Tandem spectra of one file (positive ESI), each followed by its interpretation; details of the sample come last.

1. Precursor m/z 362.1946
# + (0-15%)
105.0689 / 109.0977 / 111.1157 / 120.0809 / 130.0652 / 131.0459 / 133.0833 / 150.0896 / 168.1012 / 179.0891 / 187.9989 / 224.0909 [C11H14NO4+ (loss of C9H14O)]
# +++ (50-100%)
132.0796 [C9H10N+] / 178.0854 [C10H12NO2+ (loss of C10H16O3)]
Annotation: Likely formula C20H27NO5 ([M+H]+, ion C20H28NO5+). Likely class: Carboxylic acids and derivatives. It comes off at 4.7 min.

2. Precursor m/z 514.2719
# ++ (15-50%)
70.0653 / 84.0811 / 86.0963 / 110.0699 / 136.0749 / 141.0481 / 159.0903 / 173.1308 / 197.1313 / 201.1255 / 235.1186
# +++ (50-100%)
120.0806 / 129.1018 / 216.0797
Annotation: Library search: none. Formula: undetermined. Fragments with one fitting formula: 86.0963 C5H12N+, 84.0811 C5H10N+, 70.0653 C4H8N+. It comes off at 4.7 min.

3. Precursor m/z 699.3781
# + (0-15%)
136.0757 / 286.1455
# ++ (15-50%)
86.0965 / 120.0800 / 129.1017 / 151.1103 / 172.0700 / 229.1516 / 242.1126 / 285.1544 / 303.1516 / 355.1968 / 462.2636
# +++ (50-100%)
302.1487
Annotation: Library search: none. Formula: undetermined. Fragments with one fitting formula: 136.0757 C8H10NO+, 86.0965 C5H12N+. It comes off at 4.7 min.

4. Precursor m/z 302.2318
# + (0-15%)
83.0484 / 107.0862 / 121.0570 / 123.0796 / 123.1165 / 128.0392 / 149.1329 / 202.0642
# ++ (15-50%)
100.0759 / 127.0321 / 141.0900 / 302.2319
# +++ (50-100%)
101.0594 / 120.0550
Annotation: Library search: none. Formula: undetermined. Fragments with one fitting formula: 123.1165 C9H15+, 120.0550 C6H6N3+, 101.0594 C5H9O2+, 100.0759 C5H10NO+. It comes off at 4.9 min.

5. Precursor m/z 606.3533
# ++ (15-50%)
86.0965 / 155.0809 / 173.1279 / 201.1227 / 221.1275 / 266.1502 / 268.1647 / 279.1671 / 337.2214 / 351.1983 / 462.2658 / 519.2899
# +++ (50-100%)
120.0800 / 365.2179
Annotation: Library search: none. Formula: undetermined. Fragments with one fitting formula: 86.0965 C5H12N+. It comes off at 4.9 min.

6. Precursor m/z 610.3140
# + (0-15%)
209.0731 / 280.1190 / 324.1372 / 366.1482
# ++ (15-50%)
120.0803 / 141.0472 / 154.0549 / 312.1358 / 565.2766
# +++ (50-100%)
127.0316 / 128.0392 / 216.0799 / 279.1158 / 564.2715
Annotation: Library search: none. Formula: undetermined. Precursor loses C2H6O to 564.2715. It comes off at 4.9 min.

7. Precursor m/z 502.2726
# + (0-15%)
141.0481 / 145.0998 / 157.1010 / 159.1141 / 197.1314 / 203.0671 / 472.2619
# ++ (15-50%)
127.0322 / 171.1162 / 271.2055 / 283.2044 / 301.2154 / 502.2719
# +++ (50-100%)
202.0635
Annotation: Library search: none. Formula: undetermined. Precursor loses CH2O to 472.2619. Fragments with one fitting formula: 171.1162 C13H15+, 157.1010 C12H13+. It comes off at 5.0 min.

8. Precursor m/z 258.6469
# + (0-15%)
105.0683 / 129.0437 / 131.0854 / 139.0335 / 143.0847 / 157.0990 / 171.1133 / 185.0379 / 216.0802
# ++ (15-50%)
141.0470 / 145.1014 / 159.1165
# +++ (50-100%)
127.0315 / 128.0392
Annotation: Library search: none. Formula: undetermined. It comes off at 5.0 min.

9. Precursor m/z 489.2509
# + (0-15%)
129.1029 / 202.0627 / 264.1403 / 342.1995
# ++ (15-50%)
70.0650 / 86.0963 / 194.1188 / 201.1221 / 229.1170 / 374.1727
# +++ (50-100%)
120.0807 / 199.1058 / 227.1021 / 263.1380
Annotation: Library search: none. Formula: undetermined. Fragments with one fitting formula: 86.0963 C5H12N+, 70.0650 C4H8N+. It comes off at 5.1 min.

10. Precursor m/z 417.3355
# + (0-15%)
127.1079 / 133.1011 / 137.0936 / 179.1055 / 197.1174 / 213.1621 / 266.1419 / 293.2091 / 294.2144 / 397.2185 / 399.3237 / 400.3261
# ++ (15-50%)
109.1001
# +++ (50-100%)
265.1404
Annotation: Ion formula C27H45O3+; adduct and structure open. Much of the strong signal is not assigned to this ion. It comes off at 5.4 min.

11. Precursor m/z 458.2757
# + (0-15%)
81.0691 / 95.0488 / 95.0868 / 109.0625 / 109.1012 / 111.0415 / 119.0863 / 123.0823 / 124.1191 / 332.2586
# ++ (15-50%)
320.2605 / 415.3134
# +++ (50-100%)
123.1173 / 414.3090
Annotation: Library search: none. Formula: undetermined. Fragments with one fitting formula: 109.1012 C8H13+, 81.0691 C6H9+. It comes off at 5.5 min.

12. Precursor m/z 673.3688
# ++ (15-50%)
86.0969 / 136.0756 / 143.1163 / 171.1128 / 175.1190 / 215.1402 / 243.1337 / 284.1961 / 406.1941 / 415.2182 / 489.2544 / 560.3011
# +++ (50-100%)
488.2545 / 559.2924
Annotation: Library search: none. Formula: undetermined. Fragments with one fitting formula: 136.0756 C8H10NO+, 86.0969 C5H12N+. It comes off at 5.6 min.

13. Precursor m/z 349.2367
# + (0-15%)
105.0695 [C8H9+] / 107.0864 / 109.0632 / 109.1030 / 124.0839 / 135.0796 [C9H11O+] / 135.1161 [C10H15+] / 137.0956 [C9H13O+] / 180.1437 / 193.1574 [C13H21O+ (loss of C6H13NaO3)] / 294.2129
# ++ (15-50%)
123.0795 [C8H11O+] / 293.2103 [C18H29O3+ (loss of CH5NaO)]
# +++ (50-100%)
179.1417 [C12H19O+ (loss of C7H15NaO3)]
Annotation: Best ion formula, uncertain: C19H34NaO4+. It comes off at 5.7 min.

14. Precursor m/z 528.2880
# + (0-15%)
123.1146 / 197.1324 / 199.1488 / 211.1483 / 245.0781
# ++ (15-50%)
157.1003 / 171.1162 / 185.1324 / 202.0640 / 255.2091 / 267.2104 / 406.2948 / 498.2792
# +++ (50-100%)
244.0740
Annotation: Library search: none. Formula: undetermined. Fragments with one fitting formula: 171.1162 C13H15+, 157.1003 C12H13+. It comes off at 6.0 min.

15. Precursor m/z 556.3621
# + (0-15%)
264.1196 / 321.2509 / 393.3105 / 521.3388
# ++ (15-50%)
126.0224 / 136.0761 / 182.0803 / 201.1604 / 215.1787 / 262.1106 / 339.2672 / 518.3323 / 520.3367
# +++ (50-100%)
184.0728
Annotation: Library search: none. Formula: undetermined. Fragments with one fitting formula: 136.0761 C8H10NO+. It comes off at 6.1 min.

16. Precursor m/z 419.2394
# + (0-15%)
107.0839 / 133.0610 / 136.0493 / 136.0829 / 150.1039 / 177.0879 [C9H14NaO2+] / 222.1183 / 345.2366 / 389.2323 / 419.2393 [precursor]
# ++ (15-50%)
109.0657 / 135.0797 [C9H11O+] / 205.0819 [C10H14NaO3+]
# +++ (50-100%)
221.1137 [C11H18NaO3+ (loss of C11H18O3)]
Annotation: Best ion formula, uncertain: C22H36NaO6+. It comes off at 6.2 min.

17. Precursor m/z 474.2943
# + (0-15%)
86.0961 [C5H12N+] / 146.9809 [C2H5NaO4P+] / 179.1427 / 184.0723 / 294.2151 / 351.2801 / 417.2292 / 428.3237 / 474.2934 [precursor]
# ++ (15-50%)
104.1064 [C5H14NO+] / 349.2727 / 350.2764 / 416.2244
# +++ (50-100%)
415.2210 [C19H37NaO6P+ (loss of C3H9N)]
Annotation: Likely the lipid LPC O-14:1 (C22H46NO6P, [M+Na]+). It comes off at 6.3 min.

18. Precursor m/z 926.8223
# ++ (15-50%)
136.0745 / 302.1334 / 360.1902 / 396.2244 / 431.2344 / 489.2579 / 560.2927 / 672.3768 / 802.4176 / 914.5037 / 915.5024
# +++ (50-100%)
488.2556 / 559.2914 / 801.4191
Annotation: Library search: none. Formula: undetermined. It comes off at 6.6 min.

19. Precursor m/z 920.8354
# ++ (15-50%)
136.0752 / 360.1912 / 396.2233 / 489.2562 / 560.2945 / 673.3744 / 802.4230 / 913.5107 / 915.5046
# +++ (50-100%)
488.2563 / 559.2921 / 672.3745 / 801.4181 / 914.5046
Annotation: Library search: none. Formula: undetermined. It comes off at 6.8 min.

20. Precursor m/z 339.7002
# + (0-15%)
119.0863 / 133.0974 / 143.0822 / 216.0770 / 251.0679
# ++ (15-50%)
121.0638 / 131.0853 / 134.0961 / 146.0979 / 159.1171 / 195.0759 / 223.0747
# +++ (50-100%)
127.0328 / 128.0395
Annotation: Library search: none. Formula: undetermined. Fragments with one fitting formula: 134.0961 C9H12N+, 131.0853 C10H11+. It comes off at 7.0 min.

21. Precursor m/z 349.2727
# + (0-15%)
109.0653 [C7H9O+] / 119.0846 [C9H11+] / 133.1022 / 135.0791 [C9H11O+] / 151.1170 / 180.1440 / 184.0737 / 294.2136 / 331.2581 / 347.2542
# ++ (15-50%)
123.0794 [C8H11O+]
# +++ (50-100%)
179.1427 [C12H19O+ (loss of C10H18O2)] / 293.2107 [C18H29O3+ (loss of C4H8)] / 349.2729 [precursor]
Annotation: Likely formula C22H36O3 ([M+H]+, ion C22H37O3+). It comes off at 7.1 min.
Candidates for C22H36O3 [M+H]+, with the chance of each: CCCC=Cc1oc(CCCCCCCCCCC(=O)O)c(C)c1C 0.23 | other 0.77

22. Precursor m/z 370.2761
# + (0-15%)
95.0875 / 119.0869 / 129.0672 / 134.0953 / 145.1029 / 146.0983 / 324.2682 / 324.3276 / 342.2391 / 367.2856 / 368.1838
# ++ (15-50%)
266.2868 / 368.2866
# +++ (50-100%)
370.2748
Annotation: Best ion formula, uncertain: C21H40NO2S+. A better scan would help confirm this. It comes off at 8.1 min.

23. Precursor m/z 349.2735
# + (0-15%)
109.1016 [C8H13+] / 123.1168 [C9H15+] / 124.0823 / 135.0812 / 135.1187 / 137.0944 / 147.1173 [C11H15+] / 275.1968 / 294.2168 / 331.2628 [C22H35O2+ (loss of H2O)]
# ++ (15-50%)
179.1424 [C12H19O+ (loss of C10H18O2)]
# +++ (50-100%)
123.0804 [C8H11O+] / 293.2117 [C18H29O3+ (loss of C4H8)] / 349.2749 [precursor]
Annotation: Likely formula C22H36O3 ([M+H]+, ion C22H37O3+). It comes off at 9.8 min.
Candidates for C22H36O3 [M+H]+, with the chance of each: CCCC=Cc1oc(CCCCCCCCCCC(=O)O)c(C)c1C 0.24 | other 0.76

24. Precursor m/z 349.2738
# + (0-15%)
109.0648 [C7H9O+] / 121.1056 / 124.0828 / 133.1011 [C10H13+] / 135.0803 / 165.1319 / 180.1468 / 294.2168 / 307.2284 / 331.2659
# ++ (15-50%)
123.0794 [C8H11O+] / 293.2121 / 349.2733 [precursor]
# +++ (50-100%)
179.1425 [C12H19O+ (loss of C10H18O2)]
Annotation: Tentatively 12,15-Epoxy-13,14-dimethyleicosa-10,12,14-trienoic acid, CCCCCc1oc(C=CCCCCCCCCC(=O)O)c(C)c1C or a related isomer (C22H36O3, [M+H]+). It comes off at 11.0 min.
Candidates for C22H36O3 [M+H]+, with the chance of each: 12,15-Epoxy-13,14-dimethyleicosa-10,12,14-trienoic acid, CCCCCc1oc(C=CCCCCCCCCC(=O)O)c(C)c1C 0.31 | 10-(4-octylfuran-3-yl)dec-8-enoic acid, CCCCCCCCc1cocc1CC=CCCCCCCC(=O)O 0.04 | other 0.65

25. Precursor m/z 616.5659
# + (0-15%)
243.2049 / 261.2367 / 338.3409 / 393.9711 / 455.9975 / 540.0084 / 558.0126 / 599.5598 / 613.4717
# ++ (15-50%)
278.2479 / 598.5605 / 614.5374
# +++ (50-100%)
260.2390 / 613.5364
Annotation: Best ion formula, uncertain: C40H74NO3+. It comes off at 11.9 min.

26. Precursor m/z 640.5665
# + (0-15%)
243.2090 [C18H27+] / 244.2132 / 261.2354 / 278.2471 [C18H32NO+] / 462.4331 / 626.5858 / 637.5282
# ++ (15-50%)
260.2373 [C18H30N+]
# +++ (50-100%)
640.5645 [precursor]
Annotation: Tentatively the lipid Cer 42:6;O2 (C42H73NO3, [M+H]+). It comes off at 12.7 min.

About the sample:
Source given for the study: food metagenome
Acquired on: maXis
Run details: material: food and beverage; extract: ethanol; method: C18 RP-UHPLC, Bruker maXis Impact Q-TOF, positive mode LC-MS/MS
Data set: Global Foodomics dataset 3500
Accession: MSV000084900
